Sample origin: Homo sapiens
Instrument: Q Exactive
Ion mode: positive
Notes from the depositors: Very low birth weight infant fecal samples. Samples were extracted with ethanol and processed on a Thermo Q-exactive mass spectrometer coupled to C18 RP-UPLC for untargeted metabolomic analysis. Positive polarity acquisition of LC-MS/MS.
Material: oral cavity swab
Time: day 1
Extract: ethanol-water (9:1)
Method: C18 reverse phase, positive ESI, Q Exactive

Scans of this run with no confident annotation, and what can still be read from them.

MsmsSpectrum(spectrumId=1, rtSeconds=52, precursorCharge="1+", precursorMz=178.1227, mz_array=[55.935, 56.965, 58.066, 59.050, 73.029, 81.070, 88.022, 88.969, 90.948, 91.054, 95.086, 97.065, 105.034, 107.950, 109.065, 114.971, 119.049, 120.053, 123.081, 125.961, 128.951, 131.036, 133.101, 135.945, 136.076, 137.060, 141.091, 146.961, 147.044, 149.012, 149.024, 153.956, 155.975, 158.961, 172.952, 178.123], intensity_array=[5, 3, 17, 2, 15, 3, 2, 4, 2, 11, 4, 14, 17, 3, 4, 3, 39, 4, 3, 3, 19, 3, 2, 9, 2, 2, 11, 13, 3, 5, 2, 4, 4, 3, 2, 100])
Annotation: C11H16NO+; most likely C11H16NO as [M]+. No structure assigned. Confidence 0.80.
Peak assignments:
178.123 = C11H16NO+ (precursor)
136.076 = C8H10NO+ (C3H6 lost)
133.101 = C10H13+ (CH3NO lost)
123.081 = C8H11O+ (C3H5N lost)
119.049 = C8H7O+ (C3H9N lost)
109.065 = C7H9O+ (C4H7N lost)
105.034 = C7H5O+ (C4H11N lost)
97.065 = C6H9O+ (C5H7N lost)
95.086 = C7H11+ (C4H5NO lost)
91.054 = C7H7+ (C4H9NO lost)
81.070 = C6H9+ (C5H7NO lost)
59.050 = C3H7O+
58.066 = C3H8N+
Structure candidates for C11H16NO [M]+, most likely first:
trimethyl(phenacyl)azanium, C[N+](C)(C)CC(=O)c1ccccc1 (0.50)
something else (0.50)

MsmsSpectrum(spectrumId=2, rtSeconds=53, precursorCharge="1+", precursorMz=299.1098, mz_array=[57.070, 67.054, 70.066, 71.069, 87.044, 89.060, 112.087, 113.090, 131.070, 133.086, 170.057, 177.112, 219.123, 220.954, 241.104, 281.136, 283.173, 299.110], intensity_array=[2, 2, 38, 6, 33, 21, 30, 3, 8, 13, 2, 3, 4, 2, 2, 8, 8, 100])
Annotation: Low-mass fragments fit 89.060 C4H9O2+, 87.044 C4H7O2+, 70.066 C4H8N+. Often a marker: 89.060 (polyethylene glycol unit), 70.066 (proline immonium); isomers are possible.

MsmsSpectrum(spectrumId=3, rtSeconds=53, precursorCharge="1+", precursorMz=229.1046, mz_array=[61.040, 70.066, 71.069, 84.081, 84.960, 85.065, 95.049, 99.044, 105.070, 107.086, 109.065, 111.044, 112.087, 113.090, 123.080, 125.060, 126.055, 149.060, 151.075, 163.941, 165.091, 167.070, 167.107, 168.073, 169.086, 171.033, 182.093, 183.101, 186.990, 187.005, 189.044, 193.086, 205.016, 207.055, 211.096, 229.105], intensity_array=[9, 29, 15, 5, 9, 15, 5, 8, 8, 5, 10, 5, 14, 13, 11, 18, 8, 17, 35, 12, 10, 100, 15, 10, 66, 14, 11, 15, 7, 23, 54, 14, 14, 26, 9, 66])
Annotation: Low-mass fragments fit 105.070 C8H9+, 84.081 C5H10N+, 70.066 C4H8N+. Often a marker: 70.066 (proline immonium); isomers are possible.

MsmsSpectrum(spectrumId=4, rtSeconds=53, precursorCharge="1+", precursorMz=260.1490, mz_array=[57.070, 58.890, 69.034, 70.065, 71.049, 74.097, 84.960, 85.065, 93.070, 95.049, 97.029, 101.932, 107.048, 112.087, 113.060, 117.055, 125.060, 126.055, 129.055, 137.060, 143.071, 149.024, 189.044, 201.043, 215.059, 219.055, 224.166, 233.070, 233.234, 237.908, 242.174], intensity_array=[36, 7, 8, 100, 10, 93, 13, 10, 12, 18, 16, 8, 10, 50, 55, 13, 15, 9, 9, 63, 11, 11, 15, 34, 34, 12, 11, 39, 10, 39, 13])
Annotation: C12H22NO5+; most likely C12H21NO5 as [M+H]+. No structure assigned. This scan alone may not settle the call. Confidence 0.74.
Peak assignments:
143.071 = C7H11O3+
137.060 = C8H9O2+
129.055 = C6H9O3+
126.055 = C6H8NO2+
125.060 = C7H9O2+
117.055 = C5H9O3+
113.060 = C6H9O2+
107.048 = C7H7O+
97.029 = C5H5O2+
95.049 = C6H7O+
93.070 = C7H9+
85.065 = C5H9O+
74.097 = C4H12N+
71.049 = C4H7O+
70.065 = C4H8N+
69.034 = C4H5O+
57.070 = C4H9+

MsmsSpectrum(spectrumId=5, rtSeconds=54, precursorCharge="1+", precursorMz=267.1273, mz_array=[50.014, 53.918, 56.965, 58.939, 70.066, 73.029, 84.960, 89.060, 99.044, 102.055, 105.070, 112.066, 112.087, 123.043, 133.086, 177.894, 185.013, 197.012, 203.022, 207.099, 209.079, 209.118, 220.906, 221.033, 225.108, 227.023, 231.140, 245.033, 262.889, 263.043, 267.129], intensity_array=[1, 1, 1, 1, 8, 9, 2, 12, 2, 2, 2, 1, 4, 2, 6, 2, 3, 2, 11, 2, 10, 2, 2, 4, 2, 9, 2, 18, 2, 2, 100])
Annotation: Low-mass fragments fit 105.070 C8H9+, 89.060 C4H9O2+, 73.029 C3H5O2+, 70.066 C4H8N+. Often a marker: 89.060 (polyethylene glycol unit), 70.066 (proline immonium); isomers are possible.

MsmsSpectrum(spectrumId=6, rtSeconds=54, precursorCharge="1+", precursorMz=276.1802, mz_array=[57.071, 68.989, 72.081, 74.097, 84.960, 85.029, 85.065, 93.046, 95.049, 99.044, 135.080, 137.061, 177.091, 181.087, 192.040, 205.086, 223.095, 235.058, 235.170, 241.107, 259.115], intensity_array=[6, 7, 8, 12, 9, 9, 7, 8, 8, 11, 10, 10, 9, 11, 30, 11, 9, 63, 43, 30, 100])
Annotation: Best ion formula, uncertain: C13H26NO5+. This scan alone may not settle the call. Some main peaks are unassigned, so the spectrum may be mixed.

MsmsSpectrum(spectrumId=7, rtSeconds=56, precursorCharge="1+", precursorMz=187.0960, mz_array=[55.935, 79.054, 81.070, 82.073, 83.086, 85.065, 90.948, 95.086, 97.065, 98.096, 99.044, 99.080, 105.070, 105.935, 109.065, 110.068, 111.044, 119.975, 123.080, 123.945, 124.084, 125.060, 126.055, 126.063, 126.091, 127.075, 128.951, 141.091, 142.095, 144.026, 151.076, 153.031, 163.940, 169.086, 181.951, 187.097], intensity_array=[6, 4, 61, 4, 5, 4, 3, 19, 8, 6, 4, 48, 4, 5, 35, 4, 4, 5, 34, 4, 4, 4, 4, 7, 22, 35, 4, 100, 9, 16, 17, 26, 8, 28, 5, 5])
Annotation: Composition C9H15O4+; not identified further. This scan alone may not settle the call. Confidence 0.94.
Peak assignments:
187.097 = C9H15O4+ (precursor)
169.086 = C9H13O3+ (H2O lost)
151.076 = C9H11O2+ (2 H2O lost)
141.091 = C8H13O2+ (CH2O2 lost)
127.075 = C7H11O2+ (C2H4O2 lost)
123.080 = C8H11O+ (CH2O2 + H2O lost)
111.044 = C6H7O2+ (C3H8O2 lost)
109.065 = C7H9O+ (C2H6O3 lost)
99.080 = C6H11O+ (C3H4O3 lost)
97.065 = C6H9O+ (C3H6O3 lost)
95.086 = C7H11+ (C2H4O4 lost)
85.065 = C5H9O+
83.086 = C6H11+
81.070 = C6H9+
79.054 = C6H7+

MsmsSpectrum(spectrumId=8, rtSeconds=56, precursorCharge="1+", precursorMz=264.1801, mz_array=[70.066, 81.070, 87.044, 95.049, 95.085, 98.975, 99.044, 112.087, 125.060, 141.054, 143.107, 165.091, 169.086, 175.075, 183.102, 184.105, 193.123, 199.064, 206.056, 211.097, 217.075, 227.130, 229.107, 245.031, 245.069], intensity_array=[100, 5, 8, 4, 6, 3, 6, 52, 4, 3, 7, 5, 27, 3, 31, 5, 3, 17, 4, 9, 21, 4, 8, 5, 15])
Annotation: Low-mass fragments fit 87.044 C4H7O2+, 70.066 C4H8N+. Often a marker: 70.066 (proline immonium); isomers are possible.

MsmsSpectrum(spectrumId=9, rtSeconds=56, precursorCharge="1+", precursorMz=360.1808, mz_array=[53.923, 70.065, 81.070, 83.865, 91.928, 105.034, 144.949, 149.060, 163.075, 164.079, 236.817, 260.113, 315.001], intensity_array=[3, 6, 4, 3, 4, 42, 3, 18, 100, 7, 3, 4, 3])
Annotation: Tentatively Di(propylene glycol) dibenzoate, CC(COCC(C)OC(=O)c1ccccc1)OC(=O)c1ccccc1 (C20H22O5, [M+NH4]+). Class: Benzene and substituted derivatives. Confidence 0.61.
Peak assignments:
163.075 = C10H11O2+
149.060 = C9H9O2+
105.034 = C7H5O+
81.070 = C6H9+
Structure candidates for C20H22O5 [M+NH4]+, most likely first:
Di(propylene glycol) dibenzoate, CC(COCC(C)OC(=O)c1ccccc1)OC(=O)c1ccccc1 (0.61)
2-(2-benzoyloxypropoxy)propyl benzoate, CC(COC(=O)c1ccccc1)OCC(C)OC(=O)c1ccccc1 (0.14)
2-(1-benzoyloxypropan-2-yloxy)propyl benzoate, CC(COC(=O)c1ccccc1)OC(C)COC(=O)c1ccccc1 (0.06)
3-(3-benzoyloxypropoxy)propyl benzoate, O=C(OCCCOCCCOC(=O)c1ccccc1)c1ccccc1 (0.04)
something else (0.15)

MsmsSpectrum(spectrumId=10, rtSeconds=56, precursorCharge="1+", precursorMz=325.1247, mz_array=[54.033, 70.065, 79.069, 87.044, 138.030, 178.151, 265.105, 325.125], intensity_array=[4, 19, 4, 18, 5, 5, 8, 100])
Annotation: Mass differences fit C2H4O2 to 265.105. Low-mass fragments fit 87.044 C4H7O2+, 70.065 C4H8N+. Often a marker: 70.065 (proline immonium); isomers are possible.

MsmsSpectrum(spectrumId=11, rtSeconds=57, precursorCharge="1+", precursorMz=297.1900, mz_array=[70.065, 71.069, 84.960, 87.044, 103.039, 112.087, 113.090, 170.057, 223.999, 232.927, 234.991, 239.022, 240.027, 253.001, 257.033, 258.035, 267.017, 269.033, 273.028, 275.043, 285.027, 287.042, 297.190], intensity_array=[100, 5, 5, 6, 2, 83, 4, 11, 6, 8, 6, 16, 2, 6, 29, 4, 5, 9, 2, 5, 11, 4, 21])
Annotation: Low-mass fragments fit 87.044 C4H7O2+, 70.065 C4H8N+. Often a marker: 70.065 (proline immonium); isomers are possible.

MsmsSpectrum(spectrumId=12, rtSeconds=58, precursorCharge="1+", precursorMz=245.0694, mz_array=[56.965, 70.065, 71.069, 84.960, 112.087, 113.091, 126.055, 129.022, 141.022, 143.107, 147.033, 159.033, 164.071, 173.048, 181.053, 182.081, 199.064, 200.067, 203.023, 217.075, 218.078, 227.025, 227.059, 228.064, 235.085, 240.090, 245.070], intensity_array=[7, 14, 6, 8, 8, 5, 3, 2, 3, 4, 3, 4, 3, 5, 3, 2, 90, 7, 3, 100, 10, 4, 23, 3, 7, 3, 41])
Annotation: Likely metal adduct ion. Confidence 0.85.

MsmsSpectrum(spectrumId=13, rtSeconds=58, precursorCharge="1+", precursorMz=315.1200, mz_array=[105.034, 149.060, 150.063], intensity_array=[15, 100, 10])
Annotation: Unknown.

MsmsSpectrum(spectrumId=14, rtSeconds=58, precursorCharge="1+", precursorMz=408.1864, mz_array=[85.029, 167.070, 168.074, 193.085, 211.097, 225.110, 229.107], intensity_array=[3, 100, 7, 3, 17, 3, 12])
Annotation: [M+NH4]+ of C17H26O10; a weak lead is COc1cc(CC(O)CO)cc(OC)c1OC1OC(CO)C(O)C(O)C1O or something close to it. Confidence 0.53.
Peak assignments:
229.107 = C11H17O5+
211.097 = C11H15O4+
167.070 = C9H11O3+
Structure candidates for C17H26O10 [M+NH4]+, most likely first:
COc1cc(CC(O)CO)cc(OC)c1OC1OC(CO)C(O)C(O)C1O (0.53)
Todatriol glucoside, COc1cc(CC(O)COC2OC(CO)C(O)C(O)C2O)cc(O)c1OC (0.10)
COc1cc(CC(O)COC2OC(CO)C(O)C(O)C2O)cc(OC)c1O (0.06)
something else (0.31)

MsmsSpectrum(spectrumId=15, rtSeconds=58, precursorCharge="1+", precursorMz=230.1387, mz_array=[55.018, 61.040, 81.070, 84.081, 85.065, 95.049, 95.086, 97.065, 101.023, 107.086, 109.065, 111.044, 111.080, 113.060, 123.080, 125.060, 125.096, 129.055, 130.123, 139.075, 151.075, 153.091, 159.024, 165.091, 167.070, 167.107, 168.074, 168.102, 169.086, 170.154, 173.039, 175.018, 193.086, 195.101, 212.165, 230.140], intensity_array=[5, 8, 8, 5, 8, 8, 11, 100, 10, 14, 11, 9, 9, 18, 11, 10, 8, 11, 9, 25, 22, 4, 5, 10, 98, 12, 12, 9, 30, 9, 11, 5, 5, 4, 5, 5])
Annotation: C11H20NO4+; most likely C11H16O4 as [M+NH4]+. No structure assigned. Confidence 0.86.
Peak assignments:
230.140 = C11H20NO4+ (precursor)
195.101 = C11H15O3+ (H2O + NH3 lost)
169.086 = C9H13O3+ (C2H7NO lost)
168.102 = C9H14NO2+ (C2H6O2 lost)
167.107 = C10H15O2+ (CH5NO2 lost)
167.070 = C9H11O3+ (C2H9NO lost)
165.091 = C10H13O2+ (CH7NO2 lost)
153.091 = C9H13O2+ (C2H7NO2 lost)
151.075 = C9H11O2+ (C2H9NO2 lost)
139.075 = C8H11O2+ (C3H9NO2 lost)
129.055 = C6H9O3+
125.096 = C8H13O+
125.060 = C7H9O2+
123.080 = C8H11O+
113.060 = C6H9O2+
111.080 = C7H11O+
111.044 = C6H7O2+
109.065 = C7H9O+
107.086 = C8H11+
101.023 = C4H5O3+
97.065 = C6H9O+
95.086 = C7H11+
95.049 = C6H7O+
85.065 = C5H9O+
81.070 = C6H9+
55.018 = C3H3O+
